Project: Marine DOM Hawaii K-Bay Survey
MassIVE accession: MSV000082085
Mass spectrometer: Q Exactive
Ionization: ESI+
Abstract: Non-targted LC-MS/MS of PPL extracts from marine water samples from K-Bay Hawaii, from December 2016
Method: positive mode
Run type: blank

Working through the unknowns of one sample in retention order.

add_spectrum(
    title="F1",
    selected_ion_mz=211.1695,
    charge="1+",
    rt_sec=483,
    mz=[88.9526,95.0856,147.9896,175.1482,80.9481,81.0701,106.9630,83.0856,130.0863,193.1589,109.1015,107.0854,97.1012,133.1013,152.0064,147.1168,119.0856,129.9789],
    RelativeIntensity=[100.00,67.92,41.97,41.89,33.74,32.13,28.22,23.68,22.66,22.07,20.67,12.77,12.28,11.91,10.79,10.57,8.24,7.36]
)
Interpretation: The ion is C13H23O2+. Another ion of the same compound would help confirm this. (p = 0.98).
Peak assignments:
- m/z 193.1589 C13H21O+ (H2O lost)
- m/z 175.1482 C13H19+ (2 H2O lost)
- m/z 147.1168 C11H15+ (C2H8O2 lost)
- m/z 133.1013 C10H13+ (C3H10O2 lost)
- m/z 109.1015 C8H13+
- m/z 107.0854 C8H11+
- m/z 97.1012 C7H13+
- m/z 95.0856 C7H11+
- m/z 83.0856 C6H11+
- m/z 81.0701 C6H9+

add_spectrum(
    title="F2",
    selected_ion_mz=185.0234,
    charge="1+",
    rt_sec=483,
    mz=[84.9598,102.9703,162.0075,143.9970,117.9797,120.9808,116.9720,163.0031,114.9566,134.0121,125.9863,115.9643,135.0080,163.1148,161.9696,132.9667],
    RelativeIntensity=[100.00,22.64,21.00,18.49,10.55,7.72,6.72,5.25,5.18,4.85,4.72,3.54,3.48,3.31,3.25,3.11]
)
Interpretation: Reads as calcium adduct ion (CaC5H9N2O3+). This scan alone may not settle the call. (p = 0.91)

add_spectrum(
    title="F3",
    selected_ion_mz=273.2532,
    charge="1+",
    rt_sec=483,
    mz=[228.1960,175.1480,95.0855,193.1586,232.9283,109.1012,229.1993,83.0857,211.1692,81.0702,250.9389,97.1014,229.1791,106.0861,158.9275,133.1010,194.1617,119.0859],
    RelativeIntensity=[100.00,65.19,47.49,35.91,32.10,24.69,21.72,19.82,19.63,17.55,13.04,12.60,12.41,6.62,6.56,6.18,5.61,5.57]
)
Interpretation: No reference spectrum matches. No formula scored well. Neutral losses: C2H7N to 228.1960. Low-mass fragments fit 106.0861 C4H12NO2+, 97.1014 C7H13+, 83.0857 C6H11+.

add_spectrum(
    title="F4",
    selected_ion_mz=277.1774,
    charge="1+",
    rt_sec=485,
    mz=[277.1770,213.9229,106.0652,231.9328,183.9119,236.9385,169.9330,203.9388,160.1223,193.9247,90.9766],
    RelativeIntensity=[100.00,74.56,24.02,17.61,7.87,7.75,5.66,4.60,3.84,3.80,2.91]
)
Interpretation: Ion formula probably C15H26NaO3+. Another ion of the same compound would help confirm this. Much of the strong signal is not assigned to this ion.

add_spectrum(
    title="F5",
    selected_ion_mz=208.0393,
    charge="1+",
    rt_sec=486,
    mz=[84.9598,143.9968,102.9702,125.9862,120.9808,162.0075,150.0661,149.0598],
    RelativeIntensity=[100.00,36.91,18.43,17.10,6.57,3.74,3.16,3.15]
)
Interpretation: Reads as calcium adduct ion (CaC7H10N3O2+). (p = 0.80)

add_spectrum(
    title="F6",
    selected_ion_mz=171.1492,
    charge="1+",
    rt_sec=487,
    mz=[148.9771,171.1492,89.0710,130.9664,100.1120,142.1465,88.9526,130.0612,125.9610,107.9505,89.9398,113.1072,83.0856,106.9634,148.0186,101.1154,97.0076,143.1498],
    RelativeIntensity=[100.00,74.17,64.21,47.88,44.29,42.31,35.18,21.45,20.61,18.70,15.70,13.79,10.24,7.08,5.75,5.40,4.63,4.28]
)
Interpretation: C9H19N2O+; most likely C9H18N2O as [M+H]+. No structure assigned. Much of the strong signal is not assigned to this ion.

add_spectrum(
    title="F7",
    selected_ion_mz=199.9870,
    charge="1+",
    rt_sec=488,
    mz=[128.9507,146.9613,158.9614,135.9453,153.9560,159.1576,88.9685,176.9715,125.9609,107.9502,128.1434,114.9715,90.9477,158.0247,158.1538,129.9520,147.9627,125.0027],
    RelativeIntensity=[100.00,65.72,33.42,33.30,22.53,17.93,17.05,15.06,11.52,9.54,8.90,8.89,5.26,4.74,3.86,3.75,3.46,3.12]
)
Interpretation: Likely inorganic or metal-containing ion. (p = 0.80)

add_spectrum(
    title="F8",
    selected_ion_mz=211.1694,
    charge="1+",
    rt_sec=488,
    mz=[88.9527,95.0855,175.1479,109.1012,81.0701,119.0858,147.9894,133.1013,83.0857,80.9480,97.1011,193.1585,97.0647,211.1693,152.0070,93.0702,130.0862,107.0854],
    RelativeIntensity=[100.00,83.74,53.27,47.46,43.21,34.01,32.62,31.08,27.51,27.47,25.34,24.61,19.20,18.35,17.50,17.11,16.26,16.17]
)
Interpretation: The ion is C13H23O2+. (p = 1.00).
Peak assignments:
- m/z 211.1693 precursor
- m/z 193.1585 C13H21O+ (H2O lost)
- m/z 175.1479 C13H19+ (2 H2O lost)
- m/z 133.1013 C10H13+ (C3H10O2 lost)
- m/z 109.1012 C8H13+
- m/z 107.0854 C8H11+
- m/z 97.1011 C7H13+
- m/z 97.0647 C6H9O+
- m/z 95.0855 C7H11+
- m/z 93.0702 C7H9+
- m/z 83.0857 C6H11+
- m/z 81.0701 C6H9+

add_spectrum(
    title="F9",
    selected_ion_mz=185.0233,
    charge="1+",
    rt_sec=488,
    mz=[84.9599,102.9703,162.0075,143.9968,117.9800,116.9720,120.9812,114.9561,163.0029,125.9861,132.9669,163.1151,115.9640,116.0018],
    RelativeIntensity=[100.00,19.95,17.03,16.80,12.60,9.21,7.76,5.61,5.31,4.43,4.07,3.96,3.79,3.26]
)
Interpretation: Reads as calcium adduct ion (CaC5H9N2O3+). (p = 0.93)

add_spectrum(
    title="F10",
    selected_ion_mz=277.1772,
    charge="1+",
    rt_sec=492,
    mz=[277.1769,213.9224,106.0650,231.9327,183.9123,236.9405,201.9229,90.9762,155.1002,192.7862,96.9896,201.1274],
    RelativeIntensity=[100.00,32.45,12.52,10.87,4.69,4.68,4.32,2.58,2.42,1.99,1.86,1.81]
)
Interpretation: The ion is C15H26NaO3+. Another ion of the same compound would help confirm this.

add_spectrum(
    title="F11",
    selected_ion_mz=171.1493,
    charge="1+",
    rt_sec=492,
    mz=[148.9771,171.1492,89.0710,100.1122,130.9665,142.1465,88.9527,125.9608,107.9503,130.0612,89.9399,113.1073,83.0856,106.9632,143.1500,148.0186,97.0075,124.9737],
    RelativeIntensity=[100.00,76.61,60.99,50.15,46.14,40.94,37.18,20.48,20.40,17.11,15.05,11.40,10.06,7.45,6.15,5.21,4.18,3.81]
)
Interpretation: C9H19N2O+; most likely C9H18N2O as [M+H]+. No structure assigned. Much of the strong signal is not assigned to this ion.

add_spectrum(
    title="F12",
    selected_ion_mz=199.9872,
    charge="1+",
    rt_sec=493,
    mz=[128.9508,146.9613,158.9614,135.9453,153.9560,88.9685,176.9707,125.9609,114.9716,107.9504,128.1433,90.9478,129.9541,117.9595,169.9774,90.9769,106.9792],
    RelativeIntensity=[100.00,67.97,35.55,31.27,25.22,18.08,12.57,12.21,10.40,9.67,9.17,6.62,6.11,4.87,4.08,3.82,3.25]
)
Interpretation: Likely inorganic or metal-containing ion. (p = 0.80)

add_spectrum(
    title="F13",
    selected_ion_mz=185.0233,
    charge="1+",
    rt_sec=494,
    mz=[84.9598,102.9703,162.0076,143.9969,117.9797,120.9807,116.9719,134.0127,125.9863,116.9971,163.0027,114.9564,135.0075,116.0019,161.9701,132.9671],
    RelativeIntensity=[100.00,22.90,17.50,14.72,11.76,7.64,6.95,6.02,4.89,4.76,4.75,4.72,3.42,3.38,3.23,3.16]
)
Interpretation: Reads as calcium adduct ion (CaC5H9N2O3+). (p = 0.93)

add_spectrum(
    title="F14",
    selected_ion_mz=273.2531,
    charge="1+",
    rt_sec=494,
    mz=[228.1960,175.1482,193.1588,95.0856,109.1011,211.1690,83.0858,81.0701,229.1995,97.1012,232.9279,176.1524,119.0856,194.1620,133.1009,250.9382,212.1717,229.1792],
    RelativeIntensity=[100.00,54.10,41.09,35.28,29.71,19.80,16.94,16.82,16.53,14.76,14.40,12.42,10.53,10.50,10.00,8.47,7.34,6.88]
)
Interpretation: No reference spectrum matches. Ranked ion formulas (unconfirmed): C15H33N2O2+ (score 0.11, explains 53%). Neutral losses: C2H7N to 228.1960. Low-mass fragments fit 97.1012 C7H13+, 83.0858 C6H11+.

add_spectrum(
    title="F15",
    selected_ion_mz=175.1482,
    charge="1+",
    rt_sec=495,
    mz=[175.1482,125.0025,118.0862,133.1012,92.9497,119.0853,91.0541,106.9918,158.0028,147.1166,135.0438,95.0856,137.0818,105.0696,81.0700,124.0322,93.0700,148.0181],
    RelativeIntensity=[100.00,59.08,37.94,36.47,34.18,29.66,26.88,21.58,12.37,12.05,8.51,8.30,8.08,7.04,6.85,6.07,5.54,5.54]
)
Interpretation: The ion is C13H19+. Possibly formed in the source.

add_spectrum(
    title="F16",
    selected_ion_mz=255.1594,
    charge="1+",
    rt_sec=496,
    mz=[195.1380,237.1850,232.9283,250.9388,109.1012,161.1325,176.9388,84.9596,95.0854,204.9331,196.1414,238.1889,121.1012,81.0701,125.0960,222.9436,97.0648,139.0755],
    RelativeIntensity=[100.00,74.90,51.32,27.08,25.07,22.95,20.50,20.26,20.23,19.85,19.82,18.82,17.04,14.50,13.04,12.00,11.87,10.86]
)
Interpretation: Ion formula probably C14H23O4+. Much of the strong signal is not assigned to this ion.

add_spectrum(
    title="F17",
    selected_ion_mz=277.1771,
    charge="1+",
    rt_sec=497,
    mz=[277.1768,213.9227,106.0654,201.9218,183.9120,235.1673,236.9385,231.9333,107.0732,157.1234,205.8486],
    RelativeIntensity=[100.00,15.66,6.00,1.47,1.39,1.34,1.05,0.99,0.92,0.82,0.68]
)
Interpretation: The ion is C15H26NaO3+. Another ion of the same compound would help confirm this.

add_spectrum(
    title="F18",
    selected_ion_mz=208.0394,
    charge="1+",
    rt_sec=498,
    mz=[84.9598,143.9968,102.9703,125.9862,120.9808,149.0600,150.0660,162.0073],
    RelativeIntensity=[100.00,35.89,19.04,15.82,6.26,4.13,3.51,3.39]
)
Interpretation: Reads as calcium adduct ion (CaC7H10N3O2+). (p = 0.80)

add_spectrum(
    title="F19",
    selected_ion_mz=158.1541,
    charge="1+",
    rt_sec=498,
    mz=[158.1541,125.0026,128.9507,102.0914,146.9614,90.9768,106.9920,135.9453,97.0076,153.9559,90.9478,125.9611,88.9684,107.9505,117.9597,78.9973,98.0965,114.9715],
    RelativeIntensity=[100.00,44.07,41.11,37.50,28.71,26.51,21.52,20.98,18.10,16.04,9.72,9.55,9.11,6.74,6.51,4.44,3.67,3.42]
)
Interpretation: Ion formula probably C9H20NO+. Much of the strong signal is not assigned to this ion.

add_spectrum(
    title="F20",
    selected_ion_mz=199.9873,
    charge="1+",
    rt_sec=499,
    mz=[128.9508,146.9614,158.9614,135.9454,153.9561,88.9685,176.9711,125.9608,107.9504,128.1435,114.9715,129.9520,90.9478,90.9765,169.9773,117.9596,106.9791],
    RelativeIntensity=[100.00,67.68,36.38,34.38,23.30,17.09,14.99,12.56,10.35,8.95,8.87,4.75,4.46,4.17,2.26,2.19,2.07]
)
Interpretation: Likely inorganic or metal-containing ion. (p = 0.80)

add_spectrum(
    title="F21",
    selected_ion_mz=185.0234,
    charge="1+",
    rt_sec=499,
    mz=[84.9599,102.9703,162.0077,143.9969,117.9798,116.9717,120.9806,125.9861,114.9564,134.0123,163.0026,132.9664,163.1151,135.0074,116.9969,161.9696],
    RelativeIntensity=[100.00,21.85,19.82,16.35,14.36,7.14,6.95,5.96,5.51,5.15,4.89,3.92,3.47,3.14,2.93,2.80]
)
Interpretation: Reads as calcium adduct ion (CaC5H9N2O3+). (p = 0.93)

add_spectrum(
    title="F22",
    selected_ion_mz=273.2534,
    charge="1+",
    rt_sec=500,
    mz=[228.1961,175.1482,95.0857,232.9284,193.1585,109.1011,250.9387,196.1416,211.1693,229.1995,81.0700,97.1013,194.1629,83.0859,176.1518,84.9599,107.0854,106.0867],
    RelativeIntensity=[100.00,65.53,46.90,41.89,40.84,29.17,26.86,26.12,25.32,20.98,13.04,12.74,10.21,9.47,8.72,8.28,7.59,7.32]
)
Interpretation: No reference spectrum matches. No formula scored well. Neutral losses: C2H7N to 228.1961. Low-mass fragments fit 109.1011 C8H13+, 106.0867 C4H12NO2+, 97.1013 C7H13+, 83.0859 C6H11+.

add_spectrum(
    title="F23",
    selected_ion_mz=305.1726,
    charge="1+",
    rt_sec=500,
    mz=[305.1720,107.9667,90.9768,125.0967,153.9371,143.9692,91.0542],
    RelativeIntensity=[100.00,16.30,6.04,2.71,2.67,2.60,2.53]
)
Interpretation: The ion is C16H26NaO4+. Another ion of the same compound would help confirm this.

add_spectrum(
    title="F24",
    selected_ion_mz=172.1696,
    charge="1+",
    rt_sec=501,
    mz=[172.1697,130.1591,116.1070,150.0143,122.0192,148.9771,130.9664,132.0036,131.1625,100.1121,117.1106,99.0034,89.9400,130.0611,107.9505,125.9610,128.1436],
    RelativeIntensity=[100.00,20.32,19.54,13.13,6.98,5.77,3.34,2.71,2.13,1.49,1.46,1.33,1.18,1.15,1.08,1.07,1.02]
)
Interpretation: Ion formula probably C10H22NO+. (p = 0.65).
Structure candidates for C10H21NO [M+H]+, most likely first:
- N,N-Dibutylacetamide, CCCCN(CCCC)C(C)=O 0.18
- other 0.82
Peak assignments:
- m/z 172.1697 precursor
- m/z 130.1591 C8H20N+ (C2H2O lost)
- m/z 128.1436 C8H18N+ (C2H4O lost)
- m/z 116.1070 C6H14NO+ (C4H8 lost)
- m/z 100.1121 C6H14N+ (C4H8O lost)

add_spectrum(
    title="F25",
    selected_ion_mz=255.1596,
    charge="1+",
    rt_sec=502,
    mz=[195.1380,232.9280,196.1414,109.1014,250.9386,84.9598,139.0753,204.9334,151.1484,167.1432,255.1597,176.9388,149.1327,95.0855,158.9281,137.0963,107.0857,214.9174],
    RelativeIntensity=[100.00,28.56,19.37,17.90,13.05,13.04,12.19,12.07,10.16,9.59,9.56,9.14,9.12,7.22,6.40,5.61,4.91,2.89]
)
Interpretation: C14H23O4+; most likely C14H22O4 as [M+H]+. No structure assigned. (p = 0.89).
Peak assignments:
- m/z 255.1597 precursor
- m/z 195.1380 C12H19O2+ (C2H4O2 lost)
- m/z 167.1432 C11H19O+ (C3H4O3 lost)
- m/z 151.1484 C11H19+
- m/z 149.1327 C11H17+
- m/z 139.0753 C8H11O2+
- m/z 137.0963 C9H13O+
- m/z 109.1014 C8H13+
- m/z 107.0857 C8H11+
- m/z 95.0855 C7H11+
